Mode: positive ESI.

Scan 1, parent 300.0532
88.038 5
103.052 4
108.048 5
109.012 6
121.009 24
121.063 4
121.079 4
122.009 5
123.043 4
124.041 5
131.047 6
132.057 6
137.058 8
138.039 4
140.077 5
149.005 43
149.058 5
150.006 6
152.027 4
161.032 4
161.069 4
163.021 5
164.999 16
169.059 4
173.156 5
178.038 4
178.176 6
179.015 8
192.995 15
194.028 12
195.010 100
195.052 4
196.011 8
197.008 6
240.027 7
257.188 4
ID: C12H14NO6S+; most likely C12H13NO6S as [M+H]+. No structure assigned. Observed at 76 s.
Ranked candidates for C12H13NO6S [M+H]+: 27% NC(CSc1c(C=CC(=O)O)ccc(O)c1O)C(=O)O | 7% NC(CSC(=Cc1ccc(O)c(O)c1)C(=O)O)C(=O)O (in silico) | 66% something else
Assigned peaks: 197.008 = C8H5O6+ | 195.010 = C9H7O3S+ | 194.028 = C9H8NO2S+ | 192.995 = C9H5O3S+ | 179.015 = C9H7O2S+ | 164.999 = C8H5O2S+ | 163.021 = C9H7OS+ | 149.005 = C8H5OS+ | 137.058 = C8H9O2+ | 122.009 = C2H4NO5+ | 121.063 = C8H9O+ | 121.009 = C7H5S+

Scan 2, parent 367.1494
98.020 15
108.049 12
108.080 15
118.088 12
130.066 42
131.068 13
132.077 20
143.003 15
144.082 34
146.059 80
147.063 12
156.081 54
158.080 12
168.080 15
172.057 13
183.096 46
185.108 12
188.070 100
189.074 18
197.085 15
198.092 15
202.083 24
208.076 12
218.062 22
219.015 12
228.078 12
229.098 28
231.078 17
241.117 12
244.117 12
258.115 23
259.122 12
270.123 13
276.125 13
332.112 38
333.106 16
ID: Tentatively 1-beta-D-Glucopyranosyl-L-tryptophan, NC(Cc1cn(C2OC(CO)C(O)C(O)C2O)c2ccccc12)C(=O)O (C17H22N2O7, [M+H]+). Class: Nucleoside and nucleotide analogues. Observed at 107 s.
Ranked candidates for C17H22N2O7 [M+H]+: 67% 1-beta-D-Glucopyranosyl-L-tryptophan, NC(Cc1cn(C2OC(CO)C(O)C(O)C2O)c2ccccc12)C(=O)O | 9% Tryptophan 2-C-mannoside, NC(Cc1c(C2OC(CO)C(O)C(O)C2O)[nH]c2ccccc12)C(=O)O | 24% something else
Assigned peaks: 333.106 = C16H17N2O6+ (CH6O lost) | 332.112 = C17H18NO6+ (H2O + NH3 lost) | 244.117 = C11H18NO5+ | 241.117 = C11H17N2O4+ | 231.078 = C12H11N2O3+ | 229.098 = C13H13N2O2+ | 228.078 = C14H12O3+• | 208.076 = C14H10NO+ | 188.070 = C11H10NO2+ | 185.108 = C12H13N2+ | 168.080 = C12H10N+ | 158.080 = C7H12NO3+ | 156.081 = C11H10N+ | 146.059 = C9H8NO+ | 130.066 = C9H8N+ | 108.080 = C7H10N+

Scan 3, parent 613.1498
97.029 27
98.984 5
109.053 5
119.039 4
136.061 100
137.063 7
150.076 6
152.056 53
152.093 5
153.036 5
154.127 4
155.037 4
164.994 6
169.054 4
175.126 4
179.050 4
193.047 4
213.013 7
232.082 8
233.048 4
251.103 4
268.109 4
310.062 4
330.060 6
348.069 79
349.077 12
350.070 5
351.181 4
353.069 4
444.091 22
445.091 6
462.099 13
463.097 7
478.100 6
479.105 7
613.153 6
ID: C20H26N10O11P+; most likely C20H25N10O11P as [M+H]+. No structure assigned. Class: Purine nucleotides. Observed at 86 s.
Ranked candidates for C20H25N10O11P [M+H]+: 14% Nc1nc2c(ncn2C2OC(CO)C(OP(=O)(O)OCC3OC(n4cnc5c(N)ncnc54)C(O)C3O)C2O)c(=O)[nH]1 | 10% Nc1nc2c(ncn2C2OC(CO)C(O)C2OP(=O)(O)OCC2OC(n3cnc4c(N)ncnc43)C(O)C2O)c(=O)[nH]1 | 8% Nc1nc2c(ncn2C2OC(COP(=O)(O)OC3C(CO)OC(n4cnc5c(N)ncnc54)C3O)C(O)C2O)c(=O)[nH]1 | 68% something else
Assigned peaks: 613.153 = precursor | 164.994 = C4H6O5P+ | 152.093 = C6H10N5+ | 97.029 = C5H5O2+

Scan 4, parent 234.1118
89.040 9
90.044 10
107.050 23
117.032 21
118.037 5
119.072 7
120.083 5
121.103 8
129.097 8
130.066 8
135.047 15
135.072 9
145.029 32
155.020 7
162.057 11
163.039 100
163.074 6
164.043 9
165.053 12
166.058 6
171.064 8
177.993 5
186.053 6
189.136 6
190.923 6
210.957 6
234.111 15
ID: Best ion formula, uncertain: C13H16NO3+. This ion alone may not settle the call. Observed at 110 s.
Assigned peaks: 234.111 = precursor | 186.053 = C11H8NO2+ (C2H8O lost) | 163.074 = C10H11O2+ (C3H5NO lost) | 163.039 = C9H7O3+ (C4H9N lost) | 145.029 = C9H5O2+ (C4H11NO lost) | 130.066 = C9H8N+ | 117.032 = C8H5O+ | 107.050 = C7H7O+

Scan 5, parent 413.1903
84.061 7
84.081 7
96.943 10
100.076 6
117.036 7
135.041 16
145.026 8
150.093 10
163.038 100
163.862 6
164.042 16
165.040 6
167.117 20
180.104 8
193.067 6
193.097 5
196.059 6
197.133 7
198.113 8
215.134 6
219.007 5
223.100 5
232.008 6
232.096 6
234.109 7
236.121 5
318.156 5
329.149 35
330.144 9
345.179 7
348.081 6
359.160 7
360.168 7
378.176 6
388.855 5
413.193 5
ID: C19H29N2O8+; most likely C19H28N2O8 as [M+H]+. No structure assigned. This scan alone may not settle the call. Observed at 133 s.
Ranked candidates for C19H28N2O8 [M+H]+: 13% O=C(C=Cc1ccc(O)c(O)c1)NCCCCNCC(=O)C(O)C(O)C(O)CO (in silico) | 87% something else
Assigned peaks: 413.193 = precursor | 359.160 = C19H23N2O5+ (3 H2O lost) | 329.149 = C18H21N2O4+ (CH8O4 lost) | 232.096 = C13H14NO3+ | 232.008 = C7H6NO8+ | 198.113 = C10H16NO3+ | 197.133 = C15H17+ | 196.059 = C9H10NO4+ | 193.097 = C10H13N2O2+ | 167.117 = C9H15N2O+ | 163.038 = C9H7O3+ | 100.076 = C5H10NO+ | 84.081 = C5H10N+

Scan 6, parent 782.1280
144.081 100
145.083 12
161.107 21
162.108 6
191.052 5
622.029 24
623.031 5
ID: Low-mass fragments fit 161.107 C10H13N2+, 144.081 C10H10N+. Observed at 134 s.

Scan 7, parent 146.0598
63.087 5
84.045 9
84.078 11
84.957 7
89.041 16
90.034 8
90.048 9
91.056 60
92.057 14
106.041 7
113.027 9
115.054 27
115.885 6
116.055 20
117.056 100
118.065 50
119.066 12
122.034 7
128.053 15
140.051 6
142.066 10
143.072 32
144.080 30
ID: Composition C9H8NO+; not identified further. May be an in-source fragment. Some main peaks are unassigned, so the spectrum may be mixed. Observed at 98 s.

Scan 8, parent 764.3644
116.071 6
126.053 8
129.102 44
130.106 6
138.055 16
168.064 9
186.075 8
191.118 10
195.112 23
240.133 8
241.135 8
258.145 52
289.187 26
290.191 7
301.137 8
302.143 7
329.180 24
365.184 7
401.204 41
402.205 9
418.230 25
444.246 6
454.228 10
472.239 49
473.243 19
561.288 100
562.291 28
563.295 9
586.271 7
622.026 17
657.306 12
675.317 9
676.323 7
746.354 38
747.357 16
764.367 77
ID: [M+H]+ of C31H53N7O15; a weak lead is CC(=O)NC1C(O)OC(CO)C(O)C1OC(C)C(=O)NC(C)C(=O)NC(CCC(=O)NC(CCCCN)C(=O)NC(C)C(=O)NC(C)C(=O)O)C(=O)O or something close to it. Class: Polypeptides. Observed at 80 s.
Ranked candidates for C31H53N7O15 [M+H]+: 43% CC(=O)NC1C(O)OC(CO)C(O)C1OC(C)C(=O)NC(C)C(=O)NC(CCC(=O)NC(CCCCN)C(=O)NC(C)C(=O)NC(C)C(=O)O)C(=O)O | 57% something else
Assigned peaks: 764.367 = precursor | 746.354 = C31H52N7O14+ (H2O lost) | 675.317 = C28H47N6O13+ (C3H7NO2 lost) | 657.306 = C28H45N6O12+ | 289.187 = C12H25N4O4+ | 240.133 = C11H18N3O3+ | 195.112 = C10H15N2O2+ | 191.118 = C11H15N2O+ | 186.075 = C8H12NO4+ | 138.055 = C7H8NO2+ | 129.102 = C6H13N2O+ | 116.071 = C5H10NO2+

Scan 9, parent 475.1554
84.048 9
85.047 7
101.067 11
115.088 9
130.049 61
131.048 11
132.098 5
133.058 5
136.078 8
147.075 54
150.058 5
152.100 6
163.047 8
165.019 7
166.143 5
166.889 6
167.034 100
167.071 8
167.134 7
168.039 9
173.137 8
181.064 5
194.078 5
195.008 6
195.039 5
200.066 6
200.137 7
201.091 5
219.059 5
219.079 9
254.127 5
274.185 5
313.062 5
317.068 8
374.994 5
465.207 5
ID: Best ion formula, uncertain: C19H27N2O12+. Observed at 77 s.
Assigned peaks: 317.068 = C9H17O12+ | 219.079 = C16H11O+ | 201.091 = C13H13O2+ | 195.039 = C8H7N2O4+ | 181.064 = C13H9O+ | 167.071 = C9H11O3+ | 167.034 = C8H7O4+ | 131.048 = C9H7O+ | 130.049 = C5H8NO3+ | 115.088 = C5H11N2O+

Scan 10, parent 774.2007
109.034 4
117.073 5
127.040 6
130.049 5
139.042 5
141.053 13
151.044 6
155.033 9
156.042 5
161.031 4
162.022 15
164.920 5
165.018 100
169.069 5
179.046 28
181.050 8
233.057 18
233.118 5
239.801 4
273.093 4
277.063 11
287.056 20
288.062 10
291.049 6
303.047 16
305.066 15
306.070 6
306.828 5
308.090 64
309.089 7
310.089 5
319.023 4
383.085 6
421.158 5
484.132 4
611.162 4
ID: C31H40N3O18S+; most likely C31H39N3O18S as [M+H]+. No structure assigned. Class: Carboxylic acids and derivatives. Observed at 153 s.
Assigned peaks: 233.118 = C14H17O3+ | 233.057 = C8H13N2O4S+ | 179.046 = C8H7N2O3+ | 169.069 = C5H13O6+ | 165.018 = C8H5O4+ | 162.022 = C5H8NO3S+ | 155.033 = C7H7O4+ | 141.053 = C7H9O3+ | 139.042 = C4H11O3S+ | 130.049 = C5H8NO3+ | 117.073 = C6H13S+

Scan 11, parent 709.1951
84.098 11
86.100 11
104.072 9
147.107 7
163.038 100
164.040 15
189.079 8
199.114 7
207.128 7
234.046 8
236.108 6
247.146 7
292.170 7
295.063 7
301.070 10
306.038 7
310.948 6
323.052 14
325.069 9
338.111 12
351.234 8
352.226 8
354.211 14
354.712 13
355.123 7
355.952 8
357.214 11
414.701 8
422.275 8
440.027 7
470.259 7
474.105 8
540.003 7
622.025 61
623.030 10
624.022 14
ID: Best ion formula, uncertain: C32H37O18+. This scan alone may not settle the call. Some main peaks are unassigned, so the spectrum may be mixed. Observed at 148 s.

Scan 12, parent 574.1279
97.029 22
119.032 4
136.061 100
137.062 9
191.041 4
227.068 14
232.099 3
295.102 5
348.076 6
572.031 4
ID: C19H25N7O12P+; most likely C19H24N7O12P as [M+H]+. No structure assigned. Observed at 87 s.
Ranked candidates for C19H24N7O12P [M+H]+: 32% Nc1ncnc2c1ncn2C1OC(CO)C(OP(=O)(O)OCC2OC(n3ccc(=O)[nH]c3=O)C(O)C2O)C1O | 15% Uridylyladenosine, Nc1ncnc2c1ncn2C1OC(COP(=O)(O)OC2C(CO)OC(n3ccc(=O)[nH]c3=O)C2O)C(O)C1O | 7% Nc1ncnc2c1ncn2C1OC(CO)C(O)C1OP(=O)(O)OCC1OC(n2ccc(=O)[nH]c2=O)C(O)C1O | 6% Nc1ncnc2c1ncn2C1OC(COP(=O)(O)OC2C(O)C(CO)OC2n2ccc(O)nc2=O)C(O)C1O | 5% Nc1ncnc2c1ncn2C1OC(CC(OP(=O)(O)O)C2OC(n3ccc(=O)[nH]c3=O)C(O)C2O)C(O)C1O | 35% something else
Assigned peaks: 97.029 = C5H5O2+

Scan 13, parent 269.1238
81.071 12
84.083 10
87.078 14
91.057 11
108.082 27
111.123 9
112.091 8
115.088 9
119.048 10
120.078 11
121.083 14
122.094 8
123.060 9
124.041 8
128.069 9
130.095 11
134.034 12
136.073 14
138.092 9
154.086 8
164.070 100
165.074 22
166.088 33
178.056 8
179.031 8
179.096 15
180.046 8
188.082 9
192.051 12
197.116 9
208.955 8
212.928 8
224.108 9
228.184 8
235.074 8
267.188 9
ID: Low-mass fragments fit 138.092 C8H12NO+, 115.088 C5H11N2O+. Observed at 95 s.

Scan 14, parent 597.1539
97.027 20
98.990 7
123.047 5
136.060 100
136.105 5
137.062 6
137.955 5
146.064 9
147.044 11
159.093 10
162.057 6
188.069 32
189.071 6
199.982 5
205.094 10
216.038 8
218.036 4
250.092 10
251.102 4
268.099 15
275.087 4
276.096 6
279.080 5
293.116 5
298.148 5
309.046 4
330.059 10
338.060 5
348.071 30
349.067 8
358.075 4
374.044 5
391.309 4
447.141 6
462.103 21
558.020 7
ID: C20H26N10O10P+; most likely C20H25N10O10P as [M+H]+. No structure assigned. Observed at 101 s.
Ranked candidates for C20H25N10O10P [M+H]+: 30% Nc1ncnc2c1ncn2C1OC(COP(=O)(O)OC2C(CO)OC(n3cnc4c(N)ncnc43)C2O)C(O)C1O | 21% Nc1ncnc2c1ncn2C1OC(COP(=O)(O)OC2C(O)C(CO)OC2n2cnc3c(N)ncnc32)C(O)C1O | 9% Nc1ncnc2c1ncn2C1OC(COP(=O)(O)OCC2OC(n3cnc4c(N)ncnc43)C(O)C2O)C(O)C1O | 40% something else
Assigned peaks: 147.044 = C9H7O2+

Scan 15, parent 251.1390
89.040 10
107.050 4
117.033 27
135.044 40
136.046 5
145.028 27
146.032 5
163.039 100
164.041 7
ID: Likely Caffeoyl putrescin, NCCCCNC(=O)C=Cc1ccc(O)c(O)c1 (C13H18N2O3, [M+H]+). Class: Cinnamic acids and derivatives. Observed at 136 s.
Ranked candidates for C13H18N2O3 [M+H]+: 88% Caffeoyl putrescin, NCCCCNC(=O)C=Cc1ccc(O)c(O)c1 | 12% something else
Assigned peaks: 163.039 = C9H7O3+ caffeoyl acylium | 135.044 = C8H7O2+ from *C=Cc1ccc(O)c(O)c1 | 117.033 = C8H5O+ | 107.050 = C7H7O+

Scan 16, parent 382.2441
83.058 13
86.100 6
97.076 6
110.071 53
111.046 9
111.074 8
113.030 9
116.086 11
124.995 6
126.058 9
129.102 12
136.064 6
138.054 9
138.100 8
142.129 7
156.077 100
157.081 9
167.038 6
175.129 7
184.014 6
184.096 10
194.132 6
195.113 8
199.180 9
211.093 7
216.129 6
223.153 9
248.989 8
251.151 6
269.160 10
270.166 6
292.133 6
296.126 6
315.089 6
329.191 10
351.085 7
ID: Best ion formula, uncertain: C18H32N5O4+. Observed at 79 s.
Ranked candidates for C18H31N5O4 [M+H]+: 10% CCC(C)C(N)C(=O)NC(C(=O)NC(Cc1cnc[nH]1)C(=O)O)C(C)CC | 7% CCC(C)C(N)C(=O)NC(CC(C)C)C(=O)NC(Cc1cnc[nH]1)C(=O)O | 6% CC(C)CC(N)C(=O)NC(CC(C)C)C(=O)NC(Cc1cnc[nH]1)C(=O)O | 3% CCC(C)C(NC(=O)C(N)CC(C)C)C(=O)NC(Cc1cnc[nH]1)C(=O)O | 74% something else
Assigned peaks: 269.160 = C12H21N4O3+ | 251.151 = C12H19N4O2+ | 223.153 = C11H19N4O+ | 199.180 = C11H23N2O+ | 195.113 = C10H15N2O2+ | 184.096 = C9H14NO3+ | 156.077 = C6H10N3O2+ | 138.054 = C7H8NO2+ | 129.102 = C6H13N2O+ | 110.071 = C5H8N3+ | 97.076 = C5H9N2+

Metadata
Organism: Solanum tuberosum
Instrument: maXis Impact
Method: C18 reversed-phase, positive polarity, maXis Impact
Flesh color: Purple
Strain: Purple Majesty
Material: potato tuber
Treatment: Steamed
Data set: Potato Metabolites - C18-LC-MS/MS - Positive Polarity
Keywords: Potato metabolites
